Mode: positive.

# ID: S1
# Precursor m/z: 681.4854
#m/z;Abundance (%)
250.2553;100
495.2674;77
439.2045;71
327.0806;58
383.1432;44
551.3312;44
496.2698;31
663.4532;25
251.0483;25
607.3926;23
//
Tentative composition C42H67NO4P+. The selected precursor is its M+1 isotope peak. Confidence 0.62. Retention 480 s.

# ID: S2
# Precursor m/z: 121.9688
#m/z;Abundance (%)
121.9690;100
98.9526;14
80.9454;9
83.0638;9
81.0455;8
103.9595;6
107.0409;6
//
Reads as inorganic or metal-containing ion. Confidence 0.80. Retention 521 s.

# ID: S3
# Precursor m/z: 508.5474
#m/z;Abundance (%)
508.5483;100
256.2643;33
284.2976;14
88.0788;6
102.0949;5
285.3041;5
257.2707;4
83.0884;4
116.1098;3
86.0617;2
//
Tentative composition C34H70NO+. This scan alone may not settle the call. Confidence 0.72. Retention 499 s.
Ranked candidates for C34H69NO [M+H]+: N-octadecylhexadecanamide, CCCCCCCCCCCCCCCCCCNC(=O)CCCCCCCCCCCCCCC: 0.25; N-hexadecyloctadecanamide, CCCCCCCCCCCCCCCCCC(=O)NCCCCCCCCCCCCCCCC: 0.05; none of these: 0.70
Assigned peaks: 508.5483: precursor; 256.2643: C16H34NO+

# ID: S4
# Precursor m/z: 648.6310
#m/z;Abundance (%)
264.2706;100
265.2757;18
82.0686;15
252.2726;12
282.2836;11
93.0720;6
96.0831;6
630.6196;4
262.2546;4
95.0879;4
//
C42H82NO3+; most likely C42H81NO3 as [M+H]+. No structure assigned. Likely class: Sphingolipids. This scan alone may not settle the call. Confidence 0.88. Retention 486 s.
Assigned peaks: 630.6196: C42H80NO2+ (loss of H2O); 264.2706: C18H34N+; 262.2546: C18H32N+

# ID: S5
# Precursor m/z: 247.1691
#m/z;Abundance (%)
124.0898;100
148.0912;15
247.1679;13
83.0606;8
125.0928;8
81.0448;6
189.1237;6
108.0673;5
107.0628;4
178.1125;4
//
The ion at 124.0898 would be the monomer if this is a proton-bound dimer. Small ions: 83.0606 C4H7N2+. No confident formula. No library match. Retention 540 s.

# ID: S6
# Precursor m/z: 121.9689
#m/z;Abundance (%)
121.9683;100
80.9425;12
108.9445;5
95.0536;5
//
Reads as iron adduct ion (FeC4H4N+). This scan alone may not settle the call. Confidence 0.92. Retention 554 s.

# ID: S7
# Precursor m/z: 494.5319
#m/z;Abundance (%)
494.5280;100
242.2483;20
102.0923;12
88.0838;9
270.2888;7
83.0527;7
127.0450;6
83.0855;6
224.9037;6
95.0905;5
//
Small ions: 102.0923 C5H12NO+, 83.0855 C6H11+. No confident formula. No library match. Retention 484 s.

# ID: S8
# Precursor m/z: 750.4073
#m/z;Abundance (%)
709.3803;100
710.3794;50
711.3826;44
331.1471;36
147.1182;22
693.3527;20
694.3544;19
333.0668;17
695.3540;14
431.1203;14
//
Small ions: 147.1182 C11H15+. Formula candidates: C39H60NO13+ 0.15. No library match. Retention 537 s.

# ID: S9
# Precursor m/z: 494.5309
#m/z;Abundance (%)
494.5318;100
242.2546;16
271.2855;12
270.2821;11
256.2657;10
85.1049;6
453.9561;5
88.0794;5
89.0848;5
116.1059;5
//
No confident formula. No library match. Retention 483 s.

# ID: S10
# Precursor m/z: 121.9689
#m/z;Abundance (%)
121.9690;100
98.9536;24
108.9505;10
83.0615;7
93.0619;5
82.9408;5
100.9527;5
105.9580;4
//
Reads as inorganic or metal-containing ion. Confidence 0.80. Retention 518 s.

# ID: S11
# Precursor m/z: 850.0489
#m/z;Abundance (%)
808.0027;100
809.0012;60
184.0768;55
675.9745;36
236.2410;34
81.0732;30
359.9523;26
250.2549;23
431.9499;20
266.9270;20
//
Neutral losses: C3H6 to 808.0027. No confident formula. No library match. Retention 508 s.

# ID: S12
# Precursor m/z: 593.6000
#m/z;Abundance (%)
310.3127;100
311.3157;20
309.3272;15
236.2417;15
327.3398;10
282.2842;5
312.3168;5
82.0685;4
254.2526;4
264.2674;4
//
Tentatively CCCCCCCCCCCCCCCCCC(=O)NCCNC(=O)CCCCCCCCCCCCCCCCC or a related isomer (C38H76N2O2, [M+H]+). This scan alone may not settle the call. Confidence 0.55. Retention 479 s.
Ranked candidates for C38H76N2O2 [M+H]+: CCCCCCCCCCCCCCCCCC(=O)NCCNC(=O)CCCCCCCCCCCCCCCCC: 0.55; N-(2-aminoethyl)-N-octadecanoyloctadecanamide, CCCCCCCCCCCCCCCCCC(=O)N(CCN)C(=O)CCCCCCCCCCCCCCCCC: 0.04; none of these: 0.41
Assigned peaks: 327.3398: C20H43N2O+; 310.3127: C20H40NO+; 309.3272: C20H41N2+

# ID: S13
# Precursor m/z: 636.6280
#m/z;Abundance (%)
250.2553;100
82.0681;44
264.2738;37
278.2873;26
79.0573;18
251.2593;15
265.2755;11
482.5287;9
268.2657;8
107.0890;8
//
C41H82NO3+; most likely C41H81NO3 as [M+H]+. No structure assigned. Retention 501 s.

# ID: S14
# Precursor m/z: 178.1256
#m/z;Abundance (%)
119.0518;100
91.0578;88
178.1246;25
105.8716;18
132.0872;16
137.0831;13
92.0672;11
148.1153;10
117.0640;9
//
Tentative composition C8H20NOS+. This scan alone may not settle the call. Confidence 0.63. Retention 551 s.
Assigned peaks: 178.1246: precursor; 148.1153: C7H18NS+ (loss of CH2O); 119.0518: C5H11OS+ (loss of C3H9N); 91.0578: C4H11S+ (loss of C4H9NO)

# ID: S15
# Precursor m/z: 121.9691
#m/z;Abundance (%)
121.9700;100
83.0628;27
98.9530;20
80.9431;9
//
Reads as inorganic or metal-containing ion. Confidence 0.80. Retention 551 s.

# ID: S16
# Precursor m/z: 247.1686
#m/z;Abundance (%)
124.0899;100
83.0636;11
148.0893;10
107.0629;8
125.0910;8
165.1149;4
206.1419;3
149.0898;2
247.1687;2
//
Tentative composition C12H19N6+. This spectrum alone may not be enough to confirm it. Much of the strong signal is not assigned to this ion. Retention 554 s.

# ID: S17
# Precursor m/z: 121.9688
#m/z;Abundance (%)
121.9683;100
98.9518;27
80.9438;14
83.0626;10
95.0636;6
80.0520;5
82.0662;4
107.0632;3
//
Reads as iron adduct ion (FeC4H4N+). Confidence 0.96. Retention 519 s.

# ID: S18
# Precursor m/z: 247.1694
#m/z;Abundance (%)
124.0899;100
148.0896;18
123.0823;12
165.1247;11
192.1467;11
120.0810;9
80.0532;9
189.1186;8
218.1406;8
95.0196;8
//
Tentative composition C16H23O2+. This scan alone may not settle the call. Much of the strong signal is not assigned to this ion. Retention 510 s.

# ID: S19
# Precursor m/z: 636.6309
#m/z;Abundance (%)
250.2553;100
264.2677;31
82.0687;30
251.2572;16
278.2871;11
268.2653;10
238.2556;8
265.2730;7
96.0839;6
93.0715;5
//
C41H82NO3+; most likely C41H81NO3 as [M+H]+. No structure assigned. Confidence 0.88. Retention 502 s.
Assigned peaks: 268.2653: C17H34NO+; 264.2677: C18H34N+; 250.2553: C17H32N+

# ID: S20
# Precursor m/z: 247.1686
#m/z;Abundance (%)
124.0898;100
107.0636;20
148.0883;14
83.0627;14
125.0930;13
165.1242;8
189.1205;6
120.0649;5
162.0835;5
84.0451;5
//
Tentative composition C12H19N6+. This spectrum alone may not be enough to confirm it. Much of the strong signal is not assigned to this ion. Retention 543 s.

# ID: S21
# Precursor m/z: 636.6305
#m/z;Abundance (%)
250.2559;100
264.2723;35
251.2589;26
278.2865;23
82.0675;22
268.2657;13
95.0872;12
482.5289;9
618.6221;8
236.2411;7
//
Composition C41H82NO3+; not identified further. Much of the strong signal is not assigned to this ion. Retention 500 s.

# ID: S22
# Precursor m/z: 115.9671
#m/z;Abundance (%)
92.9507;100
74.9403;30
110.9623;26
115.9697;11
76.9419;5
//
Reads as inorganic or metal-containing ion. Confidence 0.80. Retention 558 s.

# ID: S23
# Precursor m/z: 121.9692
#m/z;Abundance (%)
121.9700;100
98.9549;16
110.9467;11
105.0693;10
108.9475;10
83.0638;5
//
Reads as iron adduct ion (FeC4H4N+). This scan alone may not settle the call. Confidence 0.92. Retention 488 s.

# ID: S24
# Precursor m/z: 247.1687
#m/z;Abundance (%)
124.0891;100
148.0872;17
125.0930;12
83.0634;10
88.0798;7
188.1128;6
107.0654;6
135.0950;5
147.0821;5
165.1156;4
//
Tentative composition C16H23O2+. This scan alone may not settle the call. Confidence 0.77. Retention 509 s.

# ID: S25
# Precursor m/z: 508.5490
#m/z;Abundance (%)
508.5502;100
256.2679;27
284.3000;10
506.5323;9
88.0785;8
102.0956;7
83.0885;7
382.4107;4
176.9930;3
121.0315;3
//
Tentative composition C34H70NO+. This scan alone may not settle the call. Retention 496 s.

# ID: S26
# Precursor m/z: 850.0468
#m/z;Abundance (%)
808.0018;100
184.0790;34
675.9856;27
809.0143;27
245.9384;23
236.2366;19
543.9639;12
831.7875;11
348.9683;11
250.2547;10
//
Neutral losses: C3H6 to 808.0018. No confident formula. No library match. Retention 513 s.

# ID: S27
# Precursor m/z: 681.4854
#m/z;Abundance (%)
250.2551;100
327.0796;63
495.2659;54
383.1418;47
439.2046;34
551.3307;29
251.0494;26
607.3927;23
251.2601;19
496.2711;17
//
Tentative composition C42H67NO4P+. The selected precursor is its M+1 isotope peak. Confidence 0.66. Retention 479 s.

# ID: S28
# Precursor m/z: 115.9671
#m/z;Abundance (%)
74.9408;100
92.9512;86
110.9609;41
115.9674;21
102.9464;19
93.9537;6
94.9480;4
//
Reads as inorganic or metal-containing ion. Confidence 0.80. Retention 560 s.

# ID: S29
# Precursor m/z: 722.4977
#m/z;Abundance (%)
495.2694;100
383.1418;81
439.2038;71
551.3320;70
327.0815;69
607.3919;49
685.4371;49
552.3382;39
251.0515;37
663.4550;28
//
Tentative composition C37H73NO10P+. This scan alone may not settle the call. Retention 486 s.

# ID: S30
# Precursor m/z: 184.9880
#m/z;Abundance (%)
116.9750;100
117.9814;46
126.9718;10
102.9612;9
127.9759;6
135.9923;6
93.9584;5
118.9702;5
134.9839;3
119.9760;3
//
Reads as inorganic or metal-containing ion. Confidence 0.80. Retention 560 s.

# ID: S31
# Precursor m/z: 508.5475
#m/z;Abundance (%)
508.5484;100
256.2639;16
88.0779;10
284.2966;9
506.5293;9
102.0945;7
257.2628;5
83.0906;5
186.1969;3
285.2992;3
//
Tentative composition C34H70NO+. This scan alone may not settle the call. Retention 497 s.

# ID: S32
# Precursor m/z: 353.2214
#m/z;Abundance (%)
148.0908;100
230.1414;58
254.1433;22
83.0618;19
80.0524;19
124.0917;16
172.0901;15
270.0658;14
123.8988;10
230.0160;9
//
Tentative composition C22H29N2O2+. This scan alone may not settle the call. Much of the strong signal is not assigned to this ion. Retention 557 s.

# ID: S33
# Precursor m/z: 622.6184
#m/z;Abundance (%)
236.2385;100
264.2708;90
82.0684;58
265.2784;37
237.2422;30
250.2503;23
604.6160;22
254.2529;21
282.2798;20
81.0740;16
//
Tentative composition C40H80NO3+. This scan alone may not settle the call. Retention 481 s.

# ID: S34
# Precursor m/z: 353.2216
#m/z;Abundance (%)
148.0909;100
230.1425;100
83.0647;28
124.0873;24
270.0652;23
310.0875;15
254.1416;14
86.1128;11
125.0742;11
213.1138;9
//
Tentative composition C22H29N2O2+. This scan alone may not settle the call. Much of the strong signal is not assigned to this ion. Retention 559 s.

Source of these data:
Acquired on: maXis
Run type: pooled QC
Data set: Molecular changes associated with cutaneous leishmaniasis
